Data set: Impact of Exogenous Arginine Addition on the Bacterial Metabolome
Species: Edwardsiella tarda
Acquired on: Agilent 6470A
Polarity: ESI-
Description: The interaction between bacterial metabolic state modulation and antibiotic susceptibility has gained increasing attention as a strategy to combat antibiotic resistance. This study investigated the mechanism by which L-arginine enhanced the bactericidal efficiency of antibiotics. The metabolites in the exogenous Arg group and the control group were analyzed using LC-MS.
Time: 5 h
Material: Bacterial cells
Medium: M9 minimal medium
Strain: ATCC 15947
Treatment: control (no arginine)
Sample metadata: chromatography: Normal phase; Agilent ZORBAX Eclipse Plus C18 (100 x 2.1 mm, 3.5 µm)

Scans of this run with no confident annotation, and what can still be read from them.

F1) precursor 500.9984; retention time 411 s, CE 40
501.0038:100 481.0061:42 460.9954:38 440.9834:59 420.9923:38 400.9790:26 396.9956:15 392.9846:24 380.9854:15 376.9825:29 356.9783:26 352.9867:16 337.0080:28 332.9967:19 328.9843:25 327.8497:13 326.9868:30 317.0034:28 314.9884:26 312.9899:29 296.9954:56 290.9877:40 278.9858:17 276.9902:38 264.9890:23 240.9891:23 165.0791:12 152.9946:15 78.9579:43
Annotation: Candidate ion formulas, none certain: C18H15O13P2- 0.27. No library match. The spectrum may be mixed.

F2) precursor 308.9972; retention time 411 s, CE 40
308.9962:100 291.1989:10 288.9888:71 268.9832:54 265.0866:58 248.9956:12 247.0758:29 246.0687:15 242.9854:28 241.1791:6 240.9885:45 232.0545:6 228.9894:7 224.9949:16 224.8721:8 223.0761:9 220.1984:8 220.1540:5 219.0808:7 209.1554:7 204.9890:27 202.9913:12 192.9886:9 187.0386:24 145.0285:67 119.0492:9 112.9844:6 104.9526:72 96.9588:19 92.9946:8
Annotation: Best ion formula, uncertain: C12H3F6O3-. This scan alone may not settle the call. Some main peaks are unassigned, so the spectrum may be mixed. The spectrum may be mixed.

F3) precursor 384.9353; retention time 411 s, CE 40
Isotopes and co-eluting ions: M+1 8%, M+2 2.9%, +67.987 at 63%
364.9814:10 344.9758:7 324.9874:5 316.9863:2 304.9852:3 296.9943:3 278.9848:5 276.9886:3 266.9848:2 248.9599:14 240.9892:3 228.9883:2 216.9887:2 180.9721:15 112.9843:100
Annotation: Reads as salt cluster ion (C6O6F9Na2-). Confidence 0.96.

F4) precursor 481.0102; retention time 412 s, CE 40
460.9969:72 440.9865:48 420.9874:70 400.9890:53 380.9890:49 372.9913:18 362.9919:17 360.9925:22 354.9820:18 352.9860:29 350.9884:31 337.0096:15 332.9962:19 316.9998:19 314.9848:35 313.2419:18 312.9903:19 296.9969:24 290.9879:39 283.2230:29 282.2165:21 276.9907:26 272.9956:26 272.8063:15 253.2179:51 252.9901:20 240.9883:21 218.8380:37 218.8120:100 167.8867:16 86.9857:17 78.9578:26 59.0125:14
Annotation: Precursor loses C2H4O2 to 420.9874. Formula: undetermined. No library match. The spectrum may be mixed.

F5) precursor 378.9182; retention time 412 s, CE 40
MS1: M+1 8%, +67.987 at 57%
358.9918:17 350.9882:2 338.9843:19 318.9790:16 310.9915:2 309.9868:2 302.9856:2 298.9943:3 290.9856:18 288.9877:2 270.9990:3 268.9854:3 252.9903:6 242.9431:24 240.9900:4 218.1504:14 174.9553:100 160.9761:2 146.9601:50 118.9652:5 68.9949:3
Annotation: Reads as inorganic or metal-containing ion. This scan alone may not settle the call. Confidence 0.78.

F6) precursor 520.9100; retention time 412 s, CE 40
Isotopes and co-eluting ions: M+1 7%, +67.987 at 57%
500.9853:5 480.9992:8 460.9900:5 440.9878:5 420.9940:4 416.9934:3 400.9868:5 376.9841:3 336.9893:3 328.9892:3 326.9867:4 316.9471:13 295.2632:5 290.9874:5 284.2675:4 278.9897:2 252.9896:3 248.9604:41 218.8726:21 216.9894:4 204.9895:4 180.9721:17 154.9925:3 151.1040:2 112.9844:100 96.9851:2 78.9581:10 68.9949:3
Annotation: Reads as inorganic or metal-containing ion. Confidence 0.80.

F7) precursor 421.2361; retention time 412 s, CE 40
400.9820:13 380.9830:12 372.9911:2 360.9937:8 352.9835:10 340.9793:10 336.9877:2 320.9965:6 316.9838:5 314.9876:6 312.9910:5 302.9875:4 300.9909:5 292.9857:5 290.9848:4 284.9310:4 280.8713:2 266.9858:3 264.9894:6 254.2199:4 253.2477:4 253.2171:100[C16H29O2-] 253.1871:2 228.9901:3 185.0205:2 178.9936:2 167.0108:3 152.9949:60[C3H6O5P-] 148.9561:6 110.9842:4 102.9477:4 96.9685:4[H2O4P-] 92.9945:3 78.9579:31[O3P-] 68.9944:2
Annotation: Probably LPA 17:1, C20H39O7P, as [M-H]-. Confidence 0.78. The spectrum may be mixed.

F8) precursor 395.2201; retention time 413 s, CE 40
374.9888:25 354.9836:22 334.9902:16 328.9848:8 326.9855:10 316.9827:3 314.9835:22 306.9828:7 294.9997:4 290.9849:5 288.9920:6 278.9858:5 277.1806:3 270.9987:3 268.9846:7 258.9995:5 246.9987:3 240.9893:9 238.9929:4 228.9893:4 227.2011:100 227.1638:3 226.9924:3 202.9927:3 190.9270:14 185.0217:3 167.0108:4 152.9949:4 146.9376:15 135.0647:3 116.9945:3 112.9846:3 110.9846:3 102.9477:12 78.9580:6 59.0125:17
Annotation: Ion C18H36O7P-, likely [M-H]- of C18H37O7P; structure open. The spectrum may be mixed.
